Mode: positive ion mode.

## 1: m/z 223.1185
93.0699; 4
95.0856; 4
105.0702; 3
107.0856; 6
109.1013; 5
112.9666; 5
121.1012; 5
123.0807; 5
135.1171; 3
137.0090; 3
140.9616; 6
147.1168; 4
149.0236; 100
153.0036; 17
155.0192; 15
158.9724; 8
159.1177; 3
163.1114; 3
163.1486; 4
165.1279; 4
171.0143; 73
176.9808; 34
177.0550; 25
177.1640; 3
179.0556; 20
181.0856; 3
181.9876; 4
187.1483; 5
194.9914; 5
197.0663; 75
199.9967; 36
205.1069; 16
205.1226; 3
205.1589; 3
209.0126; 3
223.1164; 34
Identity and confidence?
Best ion formula, uncertain: C9H19O6+. The call may need more than this one scan. Some main peaks are unassigned, so the spectrum may be mixed. Elutes at 6.3 min.

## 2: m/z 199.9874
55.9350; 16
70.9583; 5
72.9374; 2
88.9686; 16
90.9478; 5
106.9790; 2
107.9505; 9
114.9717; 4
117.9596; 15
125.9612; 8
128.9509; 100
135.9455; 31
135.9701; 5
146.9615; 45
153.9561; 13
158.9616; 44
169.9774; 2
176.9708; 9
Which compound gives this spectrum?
Reads as inorganic or metal-containing ion. Elutes at 6.4 min.

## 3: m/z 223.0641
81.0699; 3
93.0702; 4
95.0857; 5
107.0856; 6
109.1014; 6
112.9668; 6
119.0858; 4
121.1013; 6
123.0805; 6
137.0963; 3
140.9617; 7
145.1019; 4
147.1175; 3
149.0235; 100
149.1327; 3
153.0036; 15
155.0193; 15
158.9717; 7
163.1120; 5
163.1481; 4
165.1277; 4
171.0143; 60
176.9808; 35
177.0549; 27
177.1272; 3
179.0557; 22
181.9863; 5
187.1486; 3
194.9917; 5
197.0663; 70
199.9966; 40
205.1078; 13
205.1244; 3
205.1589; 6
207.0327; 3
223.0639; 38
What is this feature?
Reads as inorganic or metal-containing ion. This scan alone may not settle the call. Elutes at 6.4 min.

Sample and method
Organism: Mus musculus
MS platform: Q Exactive
Preparation in this study: Microflow LC on a Q Exactive.
Study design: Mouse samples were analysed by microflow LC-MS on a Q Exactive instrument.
This injection: method: microflow LC, Q Exactive
Data set: 07192021 samples QE data
Tags: mouse
Accession: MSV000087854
